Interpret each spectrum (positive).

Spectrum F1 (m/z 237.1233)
99.045;55
120.081;933 [C8H10N+ (C4H7NO3 lost)]
166.087;999 [C9H12NO2+ (C3H5NO lost)]
177.090;133
179.107;46 [C11H15O2+ (CH2N2O lost)]
-> Tentatively Ala-phe, CC(N)C(=O)NC(Cc1ccccc1)C(=O)O or a related isomer (C12H16N2O3, [M+H]+). Likely class: Carboxylic acids and derivatives. RT = 1.0 min.
Possible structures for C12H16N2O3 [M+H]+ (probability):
Ala-phe, CC(N)C(=O)NC(Cc1ccccc1)C(=O)O: 67%
beta-Ala-Phe, NCCC(=O)NC(Cc1ccccc1)C(=O)O: 5%
none of these: 28%

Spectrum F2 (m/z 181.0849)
69.034;33 [C4H5O+ (C6H8O2 lost)]
71.013;35 [C3H3O2+ (C7H10O lost)]
71.049;78 [C4H7O+ (C6H6O2 lost)]
79.055;42 [C6H7+ (C4H6O3 lost)]
81.070;41 [C6H9+ (C4H4O3 lost)]
83.049;102 [C5H7O+ (C5H6O2 lost)]
85.029;44 [C4H5O2+ (C6H8O lost)]
91.054;80 [C7H7+ (C3H6O3 lost)]
93.070;344 [C7H9+ (C3H4O3 lost)]
95.049;229 [C6H7O+ (C4H6O2 lost)]
95.085;39 [C7H11+ (C3H2O3 lost)]
97.065;36 [C6H9O+ (C4H4O2 lost)]
99.044;156 [C5H7O2+ (C5H6O lost)]
107.086;91 [C8H11+ (C2H2O3 lost)]
109.065;41 [C7H9O+ (C3H4O2 lost)]
111.044;55 [C6H7O2+ (C4H6O lost)]
111.081;50 [C7H11O+ (C3H2O2 lost)]
117.070;47 [C9H9+ (CH2O2 + H2O lost)]
121.065;273 [C8H9O+ (C2H4O2 lost)]
121.101;50
123.044;288 [C7H7O2+ (C3H6O lost)]
123.081;87 [C8H11O+ (C2H2O2 lost)]
124.051;546
125.060;83 [C7H9O2+ (C3H4O lost)]
135.044;37 [C8H7O2+ (C2H6O lost)]
135.081;257 [C9H11O+ (CH2O2 lost)]
139.076;98 [C8H11O2+ (C2H2O lost)]
141.055;178 [C7H9O3+ (C3H4 lost)]
142.061;233
149.061;43 [C9H9O2+ (CH4O lost)]
153.055;45 [C8H9O3+ (C2H4 lost)]
153.092;48 [C9H13O2+ (CO lost)]
163.039;40
163.075;292 [C10H11O2+ (H2O lost)]
171.066;47
181.086;999 [precursor]
-> Best ion formula, uncertain: C10H13O3+. RT = 1.0 min

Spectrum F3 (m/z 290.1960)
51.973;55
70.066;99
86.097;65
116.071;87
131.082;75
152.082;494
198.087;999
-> Small ions: 152.082 C7H10N3O+, 116.071 C5H10NO2+, 86.097 C5H12N+, 70.066 C4H8N+. RT = 0.7 min

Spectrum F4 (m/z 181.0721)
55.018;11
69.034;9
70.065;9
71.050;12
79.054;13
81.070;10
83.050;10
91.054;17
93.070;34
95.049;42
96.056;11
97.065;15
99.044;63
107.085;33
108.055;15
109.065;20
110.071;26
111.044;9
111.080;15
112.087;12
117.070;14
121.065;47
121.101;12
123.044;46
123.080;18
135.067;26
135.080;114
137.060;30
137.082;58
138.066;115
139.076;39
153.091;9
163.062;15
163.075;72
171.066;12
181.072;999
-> Likely formula C7H8N4O2 ([M+H]+, ion C7H9N4O2+). RT = 0.5 min

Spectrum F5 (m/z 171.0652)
55.018;90 [C3H3O+ (C5H8O3 lost)]
55.055;355 [C4H7+ (C4H4O4 lost)]
57.034;73 [C3H5O+ (C5H6O3 lost)]
67.055;142 [C5H7+ (C3H4O4 lost)]
69.070;115 [C5H9+ (C3H2O4 lost)]
71.050;320 [C4H7O+ (C4H4O3 lost)]
72.081;102
79.055;401 [C6H7+ (C2H4O4 lost)]
81.070;288 [C6H9+ (C2H2O4 lost)]
83.049;150 [C5H7O+ (C3H4O3 lost)]
83.086;189 [C6H11+ (C2O4 lost)]
93.070;281 [C7H9+ (CH2O4 lost)]
95.049;163 [C6H7O+ (C2H4O3 lost)]
97.065;777 [C6H9O+ (C2H2O3 lost)]
97.101;299
100.112;498
101.034;83
107.049;438 [C7H7O+ (CH2O2 + H2O lost)]
107.086;276
109.041;104
109.065;664 [C7H9O+ (CH2O3 lost)]
111.044;791 [C6H7O2+ (C2H4O2 lost)]
111.080;424
113.060;107 [C6H9O2+ (C2H2O2 lost)]
118.046;218
125.060;999 [C7H9O2+ (CH2O2 lost)]
125.096;319
135.044;224 [C8H7O2+ (2 H2O lost)]
135.080;101
139.039;292 [C7H7O3+ (CH4O lost)]
142.146;87
143.034;149 [C6H7O4+ (C2H4 lost)]
144.062;108
153.055;467 [C8H9O3+ (H2O lost)]
153.091;368
171.065;349 [precursor]
-> Likely formula C8H10O4 ([M+H]+, ion C8H11O4+). RT = 0.8 min.
Possible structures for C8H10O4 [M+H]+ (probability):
3,4-dihydroxyphenylglycol, OCC(O)c1ccc(O)c(O)c1: 7%
1,6-dihydroxy-2-methylcyclohexa-2,4-dienecarboxylic acid, CC1=CC=CC(O)C1(O)C(=O)O: 3%
none of these: 90%

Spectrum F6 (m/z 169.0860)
55.019;31
57.034;58 [C3H5O+ (C6H8O2 lost)]
67.018;32
67.055;52 [C5H7+ (C4H6O3 lost)]
69.034;29
79.055;47 [C6H7+ (C3H6O3 lost)]
81.070;235 [C6H9+ (C3H4O3 lost)]
85.029;220 [C4H5O2+ (C5H8O lost)]
95.013;111 [C5H3O2+ (C4H10O lost)]
95.049;69 [C6H7O+ (C3H6O2 lost)]
95.086;162 [C7H11+ (C2H2O3 lost)]
97.065;78 [C6H9O+ (C3H4O2 lost)]
99.044;35
99.080;86 [C6H11O+ (C3H2O2 lost)]
105.070;56 [C8H9+ (CH2O2 + H2O lost)]
109.029;46 [C6H5O2+ (C3H8O lost)]
109.065;430 [C7H9O+ (C2H4O2 lost)]
111.044;130 [C6H7O2+ (C3H6O lost)]
111.081;50 [C7H11O+ (C2H2O2 lost)]
113.024;98 [C5H5O3+ (C4H8 lost)]
123.044;127 [C7H7O2+ (C2H6O lost)]
123.081;285 [C8H11O+ (CH2O2 lost)]
125.024;30
125.060;52 [C7H9O2+ (C2H4O lost)]
126.008;47
126.032;27
127.075;70 [C7H11O2+ (C2H2O lost)]
133.029;74
133.065;31
135.013;47
141.018;999
141.055;157 [C7H9O3+ (C2H4 lost)]
141.091;274 [C8H13O2+ (CO lost)]
151.039;94
151.075;142 [C9H11O2+ (H2O lost)]
169.086;76 [precursor]
-> The ion is C9H13O3+. RT = 0.6 min

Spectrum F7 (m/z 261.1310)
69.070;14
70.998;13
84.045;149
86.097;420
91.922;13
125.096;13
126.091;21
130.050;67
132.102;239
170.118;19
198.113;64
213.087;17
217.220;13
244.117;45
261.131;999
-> Small ions: 132.102 C6H14NO2+, 86.097 C5H12N+, 84.045 C4H6NO+. RT = 0.8 min

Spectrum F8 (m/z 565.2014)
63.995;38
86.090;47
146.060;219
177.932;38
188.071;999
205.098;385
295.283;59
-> Ranked ion formulas (unconfirmed): C30H35N2O5P2+ (84% of fragment height). RT = 1.0 min

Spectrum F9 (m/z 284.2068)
54.040;48
73.877;50
89.060;769 [C4H9O2+ (C8H21NO4 lost)]
133.086;494 [C6H13O3+ (C6H17NO3 lost)]
239.150;999 [C10H23O6+ (C2H7N lost)]
266.138;70
-> Tentatively 3,6,9,12,15-Pentaoxaheptadecan-1-ol, CCOCCOCCOCCOCCOCCO (C12H26O6, [M+NH4]+). Likely class: Organooxygen compounds. RT = 0.6 min.
Possible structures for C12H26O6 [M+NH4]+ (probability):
3,6,9,12,15-Pentaoxaheptadecan-1-ol, CCOCCOCCOCCOCCOCCO: 53%
none of these: 47%

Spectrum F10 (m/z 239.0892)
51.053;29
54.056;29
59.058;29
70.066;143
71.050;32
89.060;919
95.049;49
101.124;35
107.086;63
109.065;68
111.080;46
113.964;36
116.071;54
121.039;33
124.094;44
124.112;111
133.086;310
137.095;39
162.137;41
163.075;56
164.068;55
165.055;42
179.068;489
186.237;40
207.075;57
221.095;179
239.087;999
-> Mass differences fit C2H4O2 to 179.068. Small ions: 133.086 C6H13O3+, 116.071 C5H10NO2+, 109.065 C7H9O+, 107.086 C8H11+, 95.049 C6H7O+, 89.060 C4H9O2+, 70.066 C4H8N+. RT = 0.5 min

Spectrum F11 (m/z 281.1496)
54.900;44
55.055;95 [C4H7+]
72.081;902 [C4H10N+]
86.027;50
119.049;95 [C8H7O+ (C6H14N2O3 lost)]
121.039;77 [C6H5N2O+ (C8H16O3 lost)]
136.076;999 [C8H10NO+ (C6H11NO3 lost)]
182.081;143 [C9H12NO3+ (C5H9NO lost)]
221.080;59
237.215;55
263.099;55
-> Likely Val-Tyr, CC(C)C(N)C(=O)NC(Cc1ccc(O)cc1)C(=O)O or a close isomer (C14H20N2O4, [M+H]+). RT = 0.6 min.
Possible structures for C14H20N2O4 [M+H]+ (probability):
Val-Tyr, CC(C)C(N)C(=O)NC(Cc1ccc(O)cc1)C(=O)O: 86%
none of these: 14%

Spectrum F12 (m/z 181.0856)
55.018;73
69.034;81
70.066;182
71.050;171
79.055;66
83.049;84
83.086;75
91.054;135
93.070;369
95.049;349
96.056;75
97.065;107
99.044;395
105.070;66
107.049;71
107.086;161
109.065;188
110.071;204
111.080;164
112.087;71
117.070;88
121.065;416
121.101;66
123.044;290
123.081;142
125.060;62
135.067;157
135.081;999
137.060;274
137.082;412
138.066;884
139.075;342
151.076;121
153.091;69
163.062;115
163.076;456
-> Mass differences fit H2O to 163.076, C2H2O to 139.075, CH2O2 to 135.081, C2H4O2 to 121.065. Small ions: 153.091 C9H13O2+, 151.076 C9H11O2+, 138.066 C6H8N3O+, 137.060 C8H9O2+, 135.081 C9H11O+, 135.067 C6H7N4+, 125.060 C7H9O2+, 123.081 C8H11O+, 123.044 C7H7O2+, 121.101 C9H13+, 121.065 C8H9O+, 117.070 C9H9+, 112.087 C5H10N3+, 111.080 C7H11O+, 110.071 C5H8N3+, 109.065 C7H9O+, 107.086 C8H11+, 107.049 C7H7O+, 105.070 C8H9+, 99.044 C5H7O2+, 97.065 C6H9O+, 95.049 C6H7O+, 93.070 C7H9+, 91.054 C7H7+, 83.086 C6H11+, 83.049 C5H7O+, 79.055 C6H7+, 71.050 C4H7O+, 70.066 C4H8N+, 69.034 C4H5O+, 55.018 C3H3O+. RT = 0.5 min

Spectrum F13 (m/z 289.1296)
56.965;61
60.056;75
70.065;116 [C4H8N+]
86.097;70 [C5H12N+]
91.891;73
115.087;120 [C5H11N2O+ (C9H6N2O2 lost)]
116.072;70 [C5H10NO2+ (C9H7N3O lost)]
139.039;82 [C7H7O3+ (C7H10N4 lost)]
212.071;101 [C13H10NO2+ (CH7N3O lost)]
219.017;164
230.081;650 [C13H12NO3+ (CH5N3 lost)]
237.029;75
289.130;999 [precursor]
-> Best ion formula, uncertain: C14H17N4O3+. RT = 0.6 min.
Possible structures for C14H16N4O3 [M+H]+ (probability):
CCn1cc(C(=O)N=C(N)N)c(=O)c2cc(OC)ccc21: 12%
none of these: 88%

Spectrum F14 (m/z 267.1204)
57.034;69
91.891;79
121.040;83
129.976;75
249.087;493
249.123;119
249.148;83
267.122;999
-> Best ion formula, uncertain: C12H20NaO5+. This ion alone may not settle the call. RT = 0.6 min

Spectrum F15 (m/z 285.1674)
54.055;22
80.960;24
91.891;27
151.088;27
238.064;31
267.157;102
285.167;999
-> Best ion formula, uncertain: C13H26NaO5+. RT = 0.9 min

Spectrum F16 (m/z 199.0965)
71.050;273 [C4H7O+ (C6H8O3 lost)]
79.055;75 [C6H7+ (C4H8O4 lost)]
81.070;46 [C6H9+ (C4H6O4 lost)]
83.049;64 [C5H7O+ (C5H8O3 lost)]
83.086;59 [C6H11+ (C4H4O4 lost)]
91.054;64 [C7H7+ (C3H8O4 lost)]
93.070;297 [C7H9+ (C3H6O4 lost)]
95.049;854 [C6H7O+ (C4H8O3 lost)]
97.065;137 [C6H9O+ (C4H6O3 lost)]
99.044;433 [C5H7O2+ (C5H8O2 lost)]
99.081;212 [C6H11O+ (C4H4O3 lost)]
107.086;148 [C8H11+ (C2H4O4 lost)]
109.065;207 [C7H9O+ (C3H6O3 lost)]
111.044;158 [C6H7O2+ (C4H8O2 lost)]
111.081;328 [C7H11O+ (C3H4O3 lost)]
117.070;67 [C9H9+ (CH6O4 lost)]
121.065;225 [C8H9O+ (C2H6O3 lost)]
123.044;793 [C7H7O2+ (C3H8O2 lost)]
125.023;48 [C6H5O3+ (C4H10O lost)]
125.060;96 [C7H9O2+ (C3H6O2 lost)]
125.096;52 [C8H13O+ (C2H2O3 lost)]
127.076;108 [C7H11O2+ (C3H4O2 lost)]
129.091;48 [C7H13O2+ (C3H2O2 lost)]
135.081;495 [C9H11O+ (CH2O2 + H2O lost)]
139.076;742 [C8H11O2+ (C2H4O2 lost)]
140.047;999 [C7H8O3+•]
141.054;144 [C7H9O3+ (C3H6O lost)]
149.024;118
153.055;54 [C8H9O3+ (C2H6O lost)]
153.092;278 [C9H13O2+ (CH2O2 lost)]
155.070;212 [C8H11O3+ (C2H4O lost)]
163.076;351 [C10H11O2+ (2 H2O lost)]
171.077;51
181.049;82
181.086;280 [C10H13O3+ (H2O lost)]
199.094;184 [precursor]
-> Likely formula C10H14O4 ([M+H]+, ion C10H15O4+). This scan alone may not settle the call. RT = 0.7 min

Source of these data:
Organism or sample type: Homo sapiens
Acquired on: Q Exactive
Study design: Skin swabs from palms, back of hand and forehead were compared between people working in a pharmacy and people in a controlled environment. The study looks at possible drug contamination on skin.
Material: skin swab
Dataset: Pharm vs Control Skin study
